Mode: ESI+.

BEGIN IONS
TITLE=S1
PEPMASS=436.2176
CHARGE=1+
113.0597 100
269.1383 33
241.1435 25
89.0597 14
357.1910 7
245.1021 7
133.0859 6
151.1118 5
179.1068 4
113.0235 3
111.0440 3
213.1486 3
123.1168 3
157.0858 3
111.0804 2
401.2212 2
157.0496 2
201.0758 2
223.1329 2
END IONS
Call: Tentative composition C19H34NO10+. Estimated probability 0.54. Eluted at 193 s.
Assigned peaks: 89.0597 C4H9O2+; 113.0597 C6H9O2+; 133.0859 C6H13O3+; 151.1118 C10H15O+; 241.1435 C13H21O4+; 245.1021 C11H17O6+; 269.1383 C14H21O5+; 357.1910 C18H29O7+ loss of CH5NO3

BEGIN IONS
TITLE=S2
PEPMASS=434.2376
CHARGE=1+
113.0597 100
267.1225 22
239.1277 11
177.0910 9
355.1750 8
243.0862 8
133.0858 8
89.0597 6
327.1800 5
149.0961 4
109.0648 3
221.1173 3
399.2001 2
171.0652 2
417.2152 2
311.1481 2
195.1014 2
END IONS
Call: Likely formula C20H32O9 ([M+NH4]+, ion C20H36NO9+). A better scan would help confirm this. Estimated probability 0.83. Eluted at 198 s.
Assigned peaks: 89.0597 C4H9O2+; 113.0597 C6H9O2+; 133.0858 C6H13O3+; 149.0961 C10H13O+; 177.0910 C11H13O2+; 239.1277 C13H19O4+; 243.0862 C11H15O6+; 327.1800 C17H27O6+; 355.1750 C18H27O7+ loss of C2H9NO2

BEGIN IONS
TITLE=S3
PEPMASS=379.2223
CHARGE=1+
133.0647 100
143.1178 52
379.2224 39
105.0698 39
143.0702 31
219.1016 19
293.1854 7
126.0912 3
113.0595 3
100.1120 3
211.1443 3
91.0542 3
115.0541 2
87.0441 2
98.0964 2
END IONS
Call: Likely formula C20H30N2O5 ([M+H]+, ion C20H31N2O5+). Estimated probability 0.84. Eluted at 200 s.
Chance of each structure for C20H30N2O5 [M+H]+: C=C(C)C(=O)OCC(COc1ccccc1)OC(=O)NCCCCCCN (in silico) (0.15); something else (0.85)
Assigned peaks: 105.0698 C8H9+; 133.0647 C9H9O+; 143.0702 C7H11O3+; 143.1178 C7H15N2O+; 219.1016 C13H15O3+; 293.1854 C16H25N2O3+ loss of C4H6O2; 379.2224 C20H31N2O5+ precursor

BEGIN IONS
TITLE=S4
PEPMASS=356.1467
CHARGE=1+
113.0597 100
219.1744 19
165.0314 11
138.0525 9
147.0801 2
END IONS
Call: Tentative composition C15H27KNO6+. Another ion of the same compound would help confirm this. Estimated probability 0.59. Eluted at 201 s.
Assigned peaks: 113.0597 C6H9O2+; 165.0314 C7H10KO2+

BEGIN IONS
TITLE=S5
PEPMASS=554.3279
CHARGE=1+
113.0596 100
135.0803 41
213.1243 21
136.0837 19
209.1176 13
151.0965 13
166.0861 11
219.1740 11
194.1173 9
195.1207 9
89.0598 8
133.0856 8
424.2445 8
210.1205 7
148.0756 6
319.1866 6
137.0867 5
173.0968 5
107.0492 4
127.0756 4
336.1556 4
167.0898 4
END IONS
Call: Small ions: 135.0803 C9H11O+, 113.0596 C6H9O2+, 89.0598 C4H9O2+. Formula: undetermined. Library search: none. Eluted at 202 s.

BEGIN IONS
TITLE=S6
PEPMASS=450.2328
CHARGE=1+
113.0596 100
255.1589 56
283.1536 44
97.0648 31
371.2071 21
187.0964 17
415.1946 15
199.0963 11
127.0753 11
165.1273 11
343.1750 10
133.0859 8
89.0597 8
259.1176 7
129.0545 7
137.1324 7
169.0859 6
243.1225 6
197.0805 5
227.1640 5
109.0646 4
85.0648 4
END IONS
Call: Tentative composition C20H36NO10+. Estimated probability 0.81. Eluted at 202 s.
Assigned peaks: 89.0597 C4H9O2+; 97.0648 C6H9O+; 109.0646 C7H9O+; 113.0596 C6H9O2+; 127.0753 C7H11O2+; 129.0545 C6H9O3+; 133.0859 C6H13O3+; 137.1324 C10H17+; 165.1273 C11H17O+; 169.0859 C9H13O3+; 187.0964 C9H15O4+; 197.0805 C10H13O4+; 199.0963 C10H15O4+; 227.1640 C13H23O3+; 243.1225 C12H19O5+; 255.1589 C14H23O4+; 259.1176 C12H19O6+; 283.1536 C15H23O5+; 343.1750 C17H27O7+; 371.2071 C19H31O7+ loss of CH5NO3; 415.1946 C20H31O9+ loss of H2O + NH3

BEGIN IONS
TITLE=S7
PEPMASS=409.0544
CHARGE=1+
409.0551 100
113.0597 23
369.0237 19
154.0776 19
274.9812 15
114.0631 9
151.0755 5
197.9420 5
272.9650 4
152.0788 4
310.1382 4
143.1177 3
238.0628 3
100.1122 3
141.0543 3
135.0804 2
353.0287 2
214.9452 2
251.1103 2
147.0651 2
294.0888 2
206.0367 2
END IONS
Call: Small ions: 143.1177 C7H15N2O+, 135.0804 C9H11O+, 113.0597 C6H9O2+, 100.1122 C6H14N+. Formula: undetermined. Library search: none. Eluted at 203 s.

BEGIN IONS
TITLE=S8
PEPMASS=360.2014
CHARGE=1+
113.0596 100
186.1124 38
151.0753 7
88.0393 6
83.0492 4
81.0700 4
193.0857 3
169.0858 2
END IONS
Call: Tentative composition C17H30NO7+. A better scan would help confirm this. Estimated probability 0.81. Eluted at 205 s.
Assigned peaks: 83.0492 C5H7O+; 88.0393 C3H6NO2+; 113.0596 C6H9O2+; 151.0753 C9H11O2+; 186.1124 C9H16NO3+

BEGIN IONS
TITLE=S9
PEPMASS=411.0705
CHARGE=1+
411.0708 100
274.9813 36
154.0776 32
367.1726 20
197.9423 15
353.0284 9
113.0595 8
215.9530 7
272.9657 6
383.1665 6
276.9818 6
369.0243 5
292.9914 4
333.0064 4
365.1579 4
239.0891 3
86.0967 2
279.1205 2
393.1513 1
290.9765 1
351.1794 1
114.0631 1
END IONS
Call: Mass differences fit C3H6 to 369.0243. Small ions: 113.0595 C6H9O2+, 86.0967 C5H12N+. Formula: undetermined. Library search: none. Eluted at 205 s.

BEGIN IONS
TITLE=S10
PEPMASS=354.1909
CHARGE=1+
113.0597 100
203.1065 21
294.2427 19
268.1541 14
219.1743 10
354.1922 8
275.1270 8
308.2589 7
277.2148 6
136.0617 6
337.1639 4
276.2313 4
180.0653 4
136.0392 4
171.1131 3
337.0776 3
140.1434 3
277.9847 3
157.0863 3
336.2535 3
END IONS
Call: Likely formula C18H27NO6 ([M+H]+, ion C18H28NO6+). Estimated probability 0.82. Eluted at 206 s.
Chance of each structure for C18H27NO6 [M+H]+: C=C(C)C(=O)OCCN(CCOC(=O)C(=C)C)CCOC(=O)C(=C)C (0.38); something else (0.62)
Assigned peaks: 113.0597 C6H9O2+; 180.0653 C9H10NO3+; 203.1065 C13H15O2+; 219.1743 C15H23O+; 268.1541 C14H22NO4+ loss of C4H6O2; 275.1270 C16H19O4+ loss of C2H9NO2; 337.1639 C18H25O6+ loss of NH3; 354.1922 C18H28NO6+ precursor

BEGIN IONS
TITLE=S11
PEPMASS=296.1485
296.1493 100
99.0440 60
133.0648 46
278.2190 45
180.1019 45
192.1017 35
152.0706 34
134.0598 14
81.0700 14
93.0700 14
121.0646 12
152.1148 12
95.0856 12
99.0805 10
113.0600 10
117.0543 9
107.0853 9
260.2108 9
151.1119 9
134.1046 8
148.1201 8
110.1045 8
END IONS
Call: Tentative composition C15H22NO5+. The call may need more than this one scan. Estimated probability 0.54. Eluted at 210 s.
Assigned peaks: 81.0700 C6H9+; 93.0700 C7H9+; 95.0856 C7H11+; 99.0440 C5H7O2+; 99.0805 C6H11O+; 107.0853 C8H11+; 113.0600 C6H9O2+; 117.0543 C5H9O3+; 121.0646 C8H9O+; 133.0648 C9H9O+; 134.0598 C8H8NO+; 151.1119 C10H15O+; 152.0706 C8H10NO2+; 180.1019 C10H14NO2+; 192.1017 C11H14NO2+; 296.1493 C15H22NO5+ precursor

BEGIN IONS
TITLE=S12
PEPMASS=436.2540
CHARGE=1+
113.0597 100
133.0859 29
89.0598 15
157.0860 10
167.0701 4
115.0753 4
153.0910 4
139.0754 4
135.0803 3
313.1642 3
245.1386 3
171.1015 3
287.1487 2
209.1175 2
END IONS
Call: Likely formula C20H34O9 ([M+NH4]+, ion C20H38NO9+). Estimated probability 0.90. Eluted at 212 s.
Chance of each structure for C20H34O9 [M+NH4]+: C=C(C)C(=O)OCCOCCOCCOCCOCCOCCOC(=O)C(=C)C (0.15); something else (0.85)
Assigned peaks: 89.0598 C4H9O2+; 113.0597 C6H9O2+; 133.0859 C6H13O3+; 157.0860 C8H13O3+; 167.0701 C9H11O3+

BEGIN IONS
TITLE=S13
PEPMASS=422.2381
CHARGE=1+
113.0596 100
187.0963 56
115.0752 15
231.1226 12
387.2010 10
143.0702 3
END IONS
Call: Likely formula C19H32O9 ([M+NH4]+, ion C19H36NO9+). Estimated probability 0.78. Eluted at 218 s.
Assigned peaks: 113.0596 C6H9O2+; 115.0752 C6H11O2+; 187.0963 C9H15O4+; 231.1226 C11H19O5+; 387.2010 C19H31O8+ loss of H2O + NH3

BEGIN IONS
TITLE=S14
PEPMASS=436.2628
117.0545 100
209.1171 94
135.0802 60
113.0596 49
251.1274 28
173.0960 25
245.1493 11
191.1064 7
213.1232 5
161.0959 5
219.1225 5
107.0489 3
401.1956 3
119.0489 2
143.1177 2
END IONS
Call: Small ions: 117.0545 C5H9O3+, 113.0596 C6H9O2+. Ranked ion formulas (unconfirmed): C23H38N3O3S+ 0.36. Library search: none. Eluted at 219 s.

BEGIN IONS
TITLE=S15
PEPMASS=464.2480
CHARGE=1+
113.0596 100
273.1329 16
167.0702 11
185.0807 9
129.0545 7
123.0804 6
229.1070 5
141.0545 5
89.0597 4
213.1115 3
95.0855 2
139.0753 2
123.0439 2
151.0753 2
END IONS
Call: Likely formula C21H34O10 ([M+NH4]+, ion C21H38NO10+). Estimated probability 0.86. Eluted at 219 s.
Assigned peaks: 113.0596 C6H9O2+; 123.0804 C8H11O+; 129.0545 C6H9O3+; 141.0545 C7H9O3+; 167.0702 C9H11O3+; 185.0807 C9H13O4+; 229.1070 C11H17O5+; 273.1329 C13H21O6+

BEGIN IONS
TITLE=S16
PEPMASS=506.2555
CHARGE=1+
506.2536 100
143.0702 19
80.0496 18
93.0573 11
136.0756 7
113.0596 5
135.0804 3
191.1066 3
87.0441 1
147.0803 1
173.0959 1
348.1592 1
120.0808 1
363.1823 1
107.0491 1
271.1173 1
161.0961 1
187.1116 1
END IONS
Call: Small ions: 143.0702 C7H11O3+, 136.0756 C8H10NO+, 135.0804 C9H11O+, 113.0596 C6H9O2+, 87.0441 C4H7O2+, 80.0496 C5H6N+. Ranked ion formulas (unconfirmed): C27H40NO6S+ 0.21. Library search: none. Eluted at 221 s.

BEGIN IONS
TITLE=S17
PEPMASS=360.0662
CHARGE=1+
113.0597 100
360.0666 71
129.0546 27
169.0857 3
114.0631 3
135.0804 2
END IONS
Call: Small ions: 129.0546 C6H9O3+, 113.0597 C6H9O2+. Ranked ion formulas (unconfirmed): C12H14N3O10+ 0.41. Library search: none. Eluted at 221 s.

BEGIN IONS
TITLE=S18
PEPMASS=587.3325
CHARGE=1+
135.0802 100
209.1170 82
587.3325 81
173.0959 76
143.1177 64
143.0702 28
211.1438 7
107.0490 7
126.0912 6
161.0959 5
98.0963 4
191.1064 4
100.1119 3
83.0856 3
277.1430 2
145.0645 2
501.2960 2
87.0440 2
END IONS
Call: Small ions: 143.1177 C7H15N2O+, 143.0702 C7H11O3+, 135.0802 C9H11O+, 126.0912 C7H12NO+, 107.0490 C7H7O+. Ranked ion formulas (unconfirmed): C32H47N2O8+ 0.33. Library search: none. Eluted at 221 s.

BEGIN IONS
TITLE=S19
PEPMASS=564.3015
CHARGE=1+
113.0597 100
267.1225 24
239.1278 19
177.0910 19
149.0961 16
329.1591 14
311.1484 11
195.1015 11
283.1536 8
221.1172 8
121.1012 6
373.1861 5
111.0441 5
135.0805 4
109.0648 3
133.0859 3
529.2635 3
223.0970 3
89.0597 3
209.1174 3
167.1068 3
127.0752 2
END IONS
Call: Tentative composition C26H46NO12+. Estimated probability 0.82. Eluted at 222 s.
Assigned peaks: 111.0441 C6H7O2+; 113.0597 C6H9O2+; 121.1012 C9H13+; 149.0961 C10H13O+; 177.0910 C11H13O2+; 195.1015 C11H15O3+; 221.1172 C13H17O3+; 239.1278 C13H19O4+; 267.1225 C14H19O5+; 283.1536 C15H23O5+; 311.1484 C16H23O6+; 329.1591 C16H25O7+; 373.1861 C18H29O8+

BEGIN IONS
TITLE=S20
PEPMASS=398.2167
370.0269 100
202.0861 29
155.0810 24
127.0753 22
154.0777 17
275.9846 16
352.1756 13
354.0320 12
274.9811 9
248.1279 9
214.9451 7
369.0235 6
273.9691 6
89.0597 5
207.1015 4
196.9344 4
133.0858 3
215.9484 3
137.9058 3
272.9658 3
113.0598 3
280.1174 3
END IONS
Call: Composition C20H32NO7+; not identified further. A better scan would help confirm this. Eluted at 228 s.

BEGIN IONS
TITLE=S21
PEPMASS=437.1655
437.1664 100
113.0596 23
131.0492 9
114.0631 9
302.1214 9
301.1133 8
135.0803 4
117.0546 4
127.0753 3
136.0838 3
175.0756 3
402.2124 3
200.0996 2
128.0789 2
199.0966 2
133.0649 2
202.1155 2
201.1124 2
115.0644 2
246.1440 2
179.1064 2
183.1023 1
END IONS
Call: [2M+H]+ of C9H14O6; best candidate, uncertain: triacetin, CC(=O)OCC(COC(C)=O)OC(C)=O. Another ion of the same compound would help confirm this. Estimated probability 0.66. Eluted at 228 s.
Assigned peaks: 113.0596 C6H9O2+; 117.0546 C5H9O3+; 127.0753 C7H11O2+; 131.0492 C9H7O+; 133.0649 C9H9O+; 135.0803 C9H11O+; 175.0756 C11H11O2+; 179.1064 C11H15O2+; 183.1023 C10H15O3+; 199.0966 C10H15O4+; 201.1124 C10H17O4+; 301.1133 C10H21O10+; 437.1664 C18H29O12+ precursor

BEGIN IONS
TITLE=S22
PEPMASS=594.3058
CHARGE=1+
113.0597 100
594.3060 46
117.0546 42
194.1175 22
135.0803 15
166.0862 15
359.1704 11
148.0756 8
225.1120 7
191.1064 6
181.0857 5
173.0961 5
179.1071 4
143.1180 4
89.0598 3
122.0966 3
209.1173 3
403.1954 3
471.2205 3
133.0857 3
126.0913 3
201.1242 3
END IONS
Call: Ranked ion formulas (unconfirmed): C34H44NO8+ 0.56. Under C34H44NO8+: peaks explained: 359.1704 C17H27O8+, 225.1120 C12H17O4+, 194.1175 C11H16NO2+, 191.1064 C12H15O2+, 181.0857 C10H13O3+, 179.1071 C11H15O2+, 173.0961 C12H13O+, 166.0862 C9H12NO2+, 148.0756 C9H10NO+, 135.0803 C9H11O+, 117.0546 C5H9O3+, 113.0597 C6H9O2+. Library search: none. Eluted at 228 s.

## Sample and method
Species: Homo sapiens
MS platform: Q Exactive
Preparation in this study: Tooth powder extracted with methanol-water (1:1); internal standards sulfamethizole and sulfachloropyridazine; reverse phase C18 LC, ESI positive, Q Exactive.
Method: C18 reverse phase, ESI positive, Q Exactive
Material: tooth powder
Extract: methanol-water (1:1)
Clinical group: no disease reported
Data set: phase2 1000 teeth
